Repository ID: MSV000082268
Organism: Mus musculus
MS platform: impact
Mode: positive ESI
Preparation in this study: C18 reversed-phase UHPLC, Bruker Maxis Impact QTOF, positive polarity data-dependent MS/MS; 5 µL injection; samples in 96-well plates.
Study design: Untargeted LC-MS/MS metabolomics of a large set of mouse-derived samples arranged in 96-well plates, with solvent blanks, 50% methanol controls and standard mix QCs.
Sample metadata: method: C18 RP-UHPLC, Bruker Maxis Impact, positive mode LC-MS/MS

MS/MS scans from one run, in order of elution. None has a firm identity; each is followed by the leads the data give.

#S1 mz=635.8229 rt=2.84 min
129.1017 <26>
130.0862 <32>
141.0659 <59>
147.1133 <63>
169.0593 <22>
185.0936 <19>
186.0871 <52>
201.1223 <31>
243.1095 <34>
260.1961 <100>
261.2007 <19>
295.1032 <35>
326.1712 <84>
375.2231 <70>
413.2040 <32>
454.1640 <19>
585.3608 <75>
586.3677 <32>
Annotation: By mass alone: 141.0659 C6H9N2O2+, 130.0862 C6H12NO2+, 129.1017 C6H13N2O+.

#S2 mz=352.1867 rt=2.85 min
72.0824 <5>
86.0970 <10> (C5H12N+)
110.0709 <6> (C5H8N3+)
119.0478 <3>
120.0803 <100> (C8H10N+)
121.0839 <9>
136.0757 <27> (C8H10NO+)
143.1162 <3>
159.1130 <23> (C7H15N2O2+)
166.0854 <34> (C9H12NO2+)
167.0874 <5>
170.0782 <4>
182.0800 <6> (C9H12NO3+)
187.1066 <3>
207.1134 <6> (C11H15N2O2+)
233.1647 <6> (C14H21N2O+)
253.1189 <7> (C12H17N2O4+)
Annotation: Tentatively Phe-Ser-Val, CC(C)C(NC(=O)C(CO)NC(=O)C(N)Cc1ccccc1)C(=O)O or a related isomer (C17H25N3O5, [M+H]+).

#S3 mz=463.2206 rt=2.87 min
70.0658 <14> (C4H8N+)
86.0973 <20> (C5H12N+)
110.0708 <10> (C5H8N3+)
120.0806 <12> (C8H10N+)
132.1029 <11>
155.0807 <13> (C7H11N2O2+)
156.0780 <10>
159.1125 <11> (C7H15N2O2+)
173.0919 <19> (C7H13N2O3+)
173.1309 <16>
183.1125 <15> (C9H15N2O2+)
187.1069 <12> (C8H15N2O3+)
201.0865 <10> (C8H13N2O4+)
201.1235 <20> (C9H17N2O3+)
233.1507 <11>
263.1391 <100> (C14H19N2O3+)
264.1396 <18>
374.2591 <11>
Annotation: Ion C22H31N4O7+, likely [M+H]+ of C22H30N4O7; structure open.
Structure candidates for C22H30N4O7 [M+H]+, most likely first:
  CC(NC(=O)C(N)CCC(=O)O)C(=O)N1CCCC1C(=O)NC(Cc1ccccc1)C(=O)O (in silico) (0.15)
  CC(N)C(=O)NC(CCC(=O)O)C(=O)N1CCCC1C(=O)NC(Cc1ccccc1)C(=O)O (in silico) (0.03)
  something else (0.82)

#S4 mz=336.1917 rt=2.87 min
72.0815 <13> (C4H10N+)
84.0827 <11>
86.0981 <9>
110.0704 <30> (C5H8N3+)
120.0809 <32> (C8H10N+)
129.1028 <15> (C6H13N2O+)
130.0642 <20> (C9H8N+)
131.0008 <9>
132.0812 <30> (C9H10N+)
142.0618 <7> (C5H8N3O2+)
143.1173 <42> (C7H15N2O+)
144.0807 <10> (C10H10N+)
159.0915 <100> (C10H11N2+)
160.0941 <13>
166.0621 <8>
166.0871 <14>
170.0605 <29> (C11H8NO+)
225.0830 <20>
Annotation: Tentatively Ala-Val-Phe, CC(N)C(=O)NC(C(=O)NC(Cc1ccccc1)C(=O)O)C(C)C or a related isomer (C17H25N3O4, [M+H]+). A better scan would help confirm this.
Structure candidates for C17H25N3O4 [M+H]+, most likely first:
  Gly-Leu-Phe, CC(C)CC(NC(=O)CN)C(=O)NC(Cc1ccccc1)C(=O)O (0.13)
  Ala-Val-Phe, CC(N)C(=O)NC(C(=O)NC(Cc1ccccc1)C(=O)O)C(C)C (0.06)
  Val-Ala-Phe, CC(NC(=O)C(N)C(C)C)C(=O)NC(Cc1ccccc1)C(=O)O (0.05)
  Leu-Gly-Phe, CC(C)CC(N)C(=O)NCC(=O)NC(Cc1ccccc1)C(=O)O (0.03)
  something else (0.73)

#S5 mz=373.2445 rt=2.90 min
84.0453 <12> (C4H6NO+)
86.0968 <29> (C5H12N+)
101.0711 <14> (C4H9N2O+)
110.0709 <26> (C5H8N3+)
120.0813 <11> (C8H10N+)
129.0654 <48> (C5H9N2O2+)
132.1012 <30> (C6H14NO2+)
143.1172 <11> (C7H15N2O+)
152.1047 <15> (C7H12N4+•)
169.1333 <20> (C9H17N2O+)
171.1109 <12>
196.1435 <100> (C10H18N3O+)
197.1277 <61> (C10H17N2O2+)
214.1560 <56>
223.0266 <9>
241.0387 <9>
243.0838 <9>
355.2365 <9>
Annotation: Tentatively Gln-Leu-Ile, CCC(C)C(NC(=O)C(CC(C)C)NC(=O)C(N)CCC(N)=O)C(=O)O or a related isomer (C17H32N4O5, [M+H]+).
Structure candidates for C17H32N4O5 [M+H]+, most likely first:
  Gln-Ile-Leu, CCC(C)C(NC(=O)C(N)CCC(N)=O)C(=O)NC(CC(C)C)C(=O)O (0.13)
  Gln-Leu-Leu, CC(C)CC(NC(=O)C(CC(C)C)NC(=O)C(N)CCC(N)=O)C(=O)O (0.12)
  Gln-Leu-Ile, CCC(C)C(NC(=O)C(CC(C)C)NC(=O)C(N)CCC(N)=O)C(=O)O (0.08)
  Gln-Ile-Ile, CCC(C)C(NC(=O)C(NC(=O)C(N)CCC(N)=O)C(C)CC)C(=O)O (0.06)
  something else (0.61)

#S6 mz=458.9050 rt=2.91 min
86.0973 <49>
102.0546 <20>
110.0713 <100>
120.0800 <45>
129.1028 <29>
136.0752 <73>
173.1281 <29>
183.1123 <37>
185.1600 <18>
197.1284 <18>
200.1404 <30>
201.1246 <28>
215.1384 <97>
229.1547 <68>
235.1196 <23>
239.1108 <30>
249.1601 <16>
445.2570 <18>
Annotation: By mass alone: 173.1281 C8H17N2O2+, 136.0752 C8H10NO+, 120.0800 C8H10N+, 110.0713 C5H8N3+, 102.0546 C4H8NO2+.

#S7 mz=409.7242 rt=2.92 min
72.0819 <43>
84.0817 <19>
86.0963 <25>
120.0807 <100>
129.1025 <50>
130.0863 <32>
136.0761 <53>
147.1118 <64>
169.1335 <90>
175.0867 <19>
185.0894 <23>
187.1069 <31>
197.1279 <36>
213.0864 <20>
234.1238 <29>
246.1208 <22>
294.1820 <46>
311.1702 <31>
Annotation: By mass alone: 169.1335 C9H17N2O+, 136.0761 C8H10NO+, 130.0863 C6H12NO2+, 129.1025 C6H13N2O+, 120.0807 C8H10N+, 86.0963 C5H12N+.

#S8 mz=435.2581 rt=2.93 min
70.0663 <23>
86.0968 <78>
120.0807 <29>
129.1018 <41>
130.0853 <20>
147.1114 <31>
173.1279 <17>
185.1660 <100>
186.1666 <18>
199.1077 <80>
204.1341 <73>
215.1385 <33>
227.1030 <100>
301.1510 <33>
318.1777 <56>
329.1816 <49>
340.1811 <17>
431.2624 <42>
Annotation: By mass alone: 129.1018 C6H13N2O+, 120.0807 C8H10N+, 86.0968 C5H12N+.

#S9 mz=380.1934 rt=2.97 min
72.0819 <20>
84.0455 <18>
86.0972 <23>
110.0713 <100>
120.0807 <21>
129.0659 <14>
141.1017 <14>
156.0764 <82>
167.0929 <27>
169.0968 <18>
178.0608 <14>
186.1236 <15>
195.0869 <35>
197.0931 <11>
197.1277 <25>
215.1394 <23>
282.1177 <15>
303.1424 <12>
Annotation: By mass alone: 169.0968 C8H13N2O2+, 156.0764 C6H10N3O2+, 141.1017 C7H13N2O+, 129.0659 C5H9N2O2+, 120.0807 C8H10N+, 110.0713 C5H8N3+.

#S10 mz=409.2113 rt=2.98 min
84.0813 <41> (C5H10N+)
86.0963 <34> (C5H12N+)
87.0564 <14>
110.0711 <100> (C5H8N3+)
120.0794 <13>
129.1024 <23> (C6H13N2O+)
130.0854 <35> (C6H12NO2+)
147.1126 <40> (C6H15N2O2+)
173.1298 <14>
188.0705 <22> (C11H10NO2+)
207.0862 <15> (C8H15O6+)
218.0558 <13> (C10H8N3O3+)
223.1549 <18> (C11H19N4O+)
224.1130 <18> (C8H18NO6+)
235.0828 <35>
252.1092 <25>
348.1652 <18>
366.1782 <14>
Annotation: Tentative composition C16H33N4O6S+. Another ion of the same compound would help confirm this.

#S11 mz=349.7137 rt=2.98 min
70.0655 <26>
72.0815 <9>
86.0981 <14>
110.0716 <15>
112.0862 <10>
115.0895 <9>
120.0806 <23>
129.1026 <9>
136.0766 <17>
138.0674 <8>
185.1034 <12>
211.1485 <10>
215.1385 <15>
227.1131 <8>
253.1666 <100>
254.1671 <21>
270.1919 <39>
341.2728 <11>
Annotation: By mass alone: 129.1026 C6H13N2O+, 120.0806 C8H10N+, 112.0862 C5H10N3+, 70.0655 C4H8N+.

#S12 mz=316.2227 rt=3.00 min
86.0970 <100> (C5H12N+)
87.1000 <4>
132.1016 <6> (C6H14NO2+)
146.0598 <5> (C9H8NO+)
157.1331 <74> (C8H17N2O+)
158.1369 <6>
185.1281 <5> (C9H17N2O2+)
188.0692 <14>
Annotation: Ion C15H30N3O4+, likely [M+H]+ of C15H29N3O4; structure open.

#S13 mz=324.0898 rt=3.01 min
79.0534 <3>
86.0977 <5>
107.0494 <100> (C7H7O+)
108.0511 <11>
110.0717 <6>
120.0806 <11> (C8H10N+)
122.0622 <3>
136.0756 <6> (C8H10NO+)
137.0780 <4>
147.1128 <5>
156.0752 <4>
202.0172 <3>
203.0226 <8>
218.0479 <20> (C8H12NO4S+)
Annotation: Tentative composition C15H18NO5S+.

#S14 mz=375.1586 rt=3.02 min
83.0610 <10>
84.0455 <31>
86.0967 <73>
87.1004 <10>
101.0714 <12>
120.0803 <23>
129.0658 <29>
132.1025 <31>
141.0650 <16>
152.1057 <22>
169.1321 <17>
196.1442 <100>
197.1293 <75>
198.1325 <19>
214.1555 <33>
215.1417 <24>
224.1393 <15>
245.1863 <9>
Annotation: Tentative composition C16H27N2O6S+. Another ion of the same compound would help confirm this.

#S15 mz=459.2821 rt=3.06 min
72.0814 <17> (C4H10N+)
86.0970 <40> (C5H12N+)
110.0701 <11> (C5H8N3+)
117.1034 <14>
132.1019 <18> (C6H14NO2+)
136.0750 <50> (C8H10NO+)
156.0998 <11>
183.1133 <46> (C9H15N2O2+)
185.1634 <10>
200.1368 <19>
201.1229 <100> (C9H17N2O3+)
202.1265 <16>
211.1066 <15> (C10H15N2O3+)
215.1376 <12>
216.0974 <12> (C8H14N3O4+)
228.1338 <33> (C10H18N3O3+)
229.1175 <36> (C10H17N2O4+)
231.1700 <30> (C11H23N2O3+)
Annotation: Ion C21H39N4O7+, likely [M+H]+ of C21H38N4O7; structure open.

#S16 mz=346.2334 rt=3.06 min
74.0602 <10> (C3H8NO+)
86.0965 <42> (C5H12N+)
101.0716 <9> (C4H9N2O+)
110.0701 <28> (C5H8N3+)
120.0796 <7> (C8H10N+)
132.1015 <12> (C6H14NO2+)
142.1226 <17> (C8H16NO+)
143.1174 <13> (C7H15N2O+)
166.0967 <12> (C8H12N3O+)
169.1348 <6>
187.1431 <100> (C9H19N2O2+)
188.1470 <8>
195.0862 <6>
211.1172 <6>
215.1402 <6>
234.1062 <5>
239.1126 <11>
245.1858 <7> (C12H25N2O3+)
Annotation: Ion C16H32N3O5+, likely [M+H]+ of C16H31N3O5; structure open. Likely class: Polypeptides. A better scan would help confirm this.

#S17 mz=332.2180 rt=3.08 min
86.0969 <41> (C5H12N+)
87.0562 <3>
87.0997 <3>
128.1062 <11> (C7H14NO+)
132.1014 <7> (C6H14NO2+)
173.1282 <100> (C8H17N2O2+)
174.1318 <7>
201.1240 <5> (C9H17N2O3+)
219.1320 <3>
Annotation: Tentatively Ser-Ile-Leu, CCC(C)C(NC(=O)C(N)CO)C(=O)NC(CC(C)C)C(=O)O or a related isomer (C15H29N3O5, [M+H]+). Likely class: Carboxylic acids and derivatives.
Structure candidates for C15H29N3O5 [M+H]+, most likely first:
  Ser-Ile-Ile, CCC(C)C(NC(=O)C(NC(=O)C(N)CO)C(C)CC)C(=O)O (0.16)
  Ser-Ile-Leu, CCC(C)C(NC(=O)C(N)CO)C(=O)NC(CC(C)C)C(=O)O (0.10)
  Ser-Leu-Leu, CC(C)CC(NC(=O)C(CC(C)C)NC(=O)C(N)CO)C(=O)O (0.04)
  Ser-Leu-Ile, CCC(C)C(NC(=O)C(CC(C)C)NC(=O)C(N)CO)C(=O)O (0.04)
  something else (0.66)

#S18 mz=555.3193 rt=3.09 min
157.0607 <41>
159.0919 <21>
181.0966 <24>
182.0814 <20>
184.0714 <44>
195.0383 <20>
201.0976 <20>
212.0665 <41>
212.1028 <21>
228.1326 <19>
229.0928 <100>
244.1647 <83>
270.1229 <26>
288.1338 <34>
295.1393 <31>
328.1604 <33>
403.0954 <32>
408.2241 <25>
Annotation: By mass alone: 159.0919 C10H11N2+, 157.0607 C6H9N2O3+.

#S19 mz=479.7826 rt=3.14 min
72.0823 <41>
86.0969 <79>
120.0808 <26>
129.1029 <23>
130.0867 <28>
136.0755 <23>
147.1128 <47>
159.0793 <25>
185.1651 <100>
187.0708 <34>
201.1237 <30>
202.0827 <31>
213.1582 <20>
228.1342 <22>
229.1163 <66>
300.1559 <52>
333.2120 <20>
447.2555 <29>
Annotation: By mass alone: 147.1128 C6H15N2O2+, 136.0755 C8H10NO+, 130.0867 C6H12NO2+, 120.0808 C8H10N+, 86.0969 C5H12N+.

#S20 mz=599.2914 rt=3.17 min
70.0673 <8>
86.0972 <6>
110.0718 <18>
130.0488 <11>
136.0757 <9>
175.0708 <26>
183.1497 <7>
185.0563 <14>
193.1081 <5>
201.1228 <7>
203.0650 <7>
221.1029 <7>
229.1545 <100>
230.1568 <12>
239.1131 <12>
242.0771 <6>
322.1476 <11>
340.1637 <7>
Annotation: By mass alone: 136.0757 C8H10NO+.

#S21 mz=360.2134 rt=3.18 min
72.0799 <5> (C4H10N+)
86.0978 <28>
110.0720 <21> (C5H8N3+)
120.0810 <11> (C8H10N+)
132.0998 <10>
136.0755 <10> (C8H10NO+)
141.1029 <22> (C7H13N2O+)
152.0706 <29> (C8H10NO2+)
155.1168 <10> (C8H15N2O+)
156.1038 <16>
157.1057 <6>
158.0977 <12>
166.0880 <9>
183.1141 <7>
194.0804 <20> (C10H12NO3+)
201.1231 <100> (C9H17N2O3+)
202.1265 <6>
290.1581 <7>
Annotation: Tentatively Asp-Leu-Ile, CCC(C)C(NC(=O)C(CC(C)C)NC(=O)C(N)CC(=O)O)C(=O)O or a related isomer (C16H29N3O6, [M+H]+). Likely class: Polypeptides. A better scan would help confirm this.
Structure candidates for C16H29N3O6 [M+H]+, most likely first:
  Asp-Ile-Ile, CCC(C)C(NC(=O)C(NC(=O)C(N)CC(=O)O)C(C)CC)C(=O)O (0.10)
  Asp-Leu-Ile, CCC(C)C(NC(=O)C(CC(C)C)NC(=O)C(N)CC(=O)O)C(=O)O (0.07)
  Asp-Leu-Leu, CC(C)CC(NC(=O)C(CC(C)C)NC(=O)C(N)CC(=O)O)C(=O)O (0.07)
  Asp-Ile-Leu, CCC(C)C(NC(=O)C(N)CC(=O)O)C(=O)NC(CC(C)C)C(=O)O (0.07)
  something else (0.69)

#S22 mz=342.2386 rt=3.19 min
70.0653 <26> (C4H8N+)
72.0811 <5> (C4H10N+)
86.0963 <26> (C5H12N+)
110.0714 <23> (C5H8N3+)
120.0804 <13> (C8H10N+)
129.1001 <5>
132.0797 <7> (C9H10N+)
132.1009 <8> (C6H14NO2+)
159.0894 <7>
167.0927 <5>
182.0492 <18>
183.1502 <7>
185.1643 <19> (C10H21N2O+)
195.0887 <8>
208.0273 <14>
229.0692 <5>
229.1543 <100> (C11H21N2O3+)
230.1582 <14>
Annotation: Ion C17H32N3O4+, likely [M+H]+ of C17H31N3O4; structure open. A better scan would help confirm this.
Structure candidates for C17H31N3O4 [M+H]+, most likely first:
  diprotin A, CCC(C)C(N)C(=O)N1CCCC1C(=O)NC(C(=O)O)C(C)CC (0.18)
  Leu-Pro-Ile, CCC(C)C(NC(=O)C1CCCN1C(=O)C(N)CC(C)C)C(=O)O (0.06)
  Ile-Pro-Leu, CCC(C)C(N)C(=O)N1CCCC1C(=O)NC(CC(C)C)C(=O)O (0.05)
  Leu-Pro-Leu, CC(C)CC(N)C(=O)N1CCCC1C(=O)NC(CC(C)C)C(=O)O (0.03)
  something else (0.68)

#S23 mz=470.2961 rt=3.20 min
70.0661 <16>
86.0973 <21> (C5H12N+)
110.0729 <16>
127.0862 <19> (C6H11N2O+)
129.0659 <15> (C5H9N2O2+)
136.0746 <14> (C8H10NO+)
155.0808 <96> (C7H11N2O2+)
183.1472 <18>
187.1409 <12>
197.1269 <16> (C8H15N5O+•)
198.1238 <23> (C9H16N3O2+)
211.1445 <15> (C11H19N2O2+)
215.1392 <17> (C10H19N2O3+)
226.1201 <51>
268.1663 <30>
357.2128 <100> (C16H29N4O5+)
358.2178 <16>
470.3002 <15> (C22H40N5O6+ (precursor))
Annotation: Ion C22H40N5O6+, likely [M+H]+ of C22H39N5O6; structure open.

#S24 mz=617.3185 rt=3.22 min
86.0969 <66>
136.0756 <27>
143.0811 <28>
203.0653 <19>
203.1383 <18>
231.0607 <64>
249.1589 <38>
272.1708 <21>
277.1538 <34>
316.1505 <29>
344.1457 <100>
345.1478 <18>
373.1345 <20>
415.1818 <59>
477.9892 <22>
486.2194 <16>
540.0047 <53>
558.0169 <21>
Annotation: By mass alone: 143.0811 C6H11N2O2+, 136.0756 C8H10NO+, 86.0969 C5H12N+.

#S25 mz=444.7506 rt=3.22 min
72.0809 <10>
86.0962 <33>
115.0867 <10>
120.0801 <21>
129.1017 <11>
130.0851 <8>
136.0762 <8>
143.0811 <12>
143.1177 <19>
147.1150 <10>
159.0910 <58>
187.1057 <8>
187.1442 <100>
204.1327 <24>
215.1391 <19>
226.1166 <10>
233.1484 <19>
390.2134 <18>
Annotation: By mass alone: 159.0910 C10H11N2+, 143.1177 C7H15N2O+, 143.0811 C6H11N2O2+, 129.1017 C6H13N2O+, 120.0801 C8H10N+, 115.0867 C5H11N2O+, 86.0962 C5H12N+, 72.0809 C4H10N+.
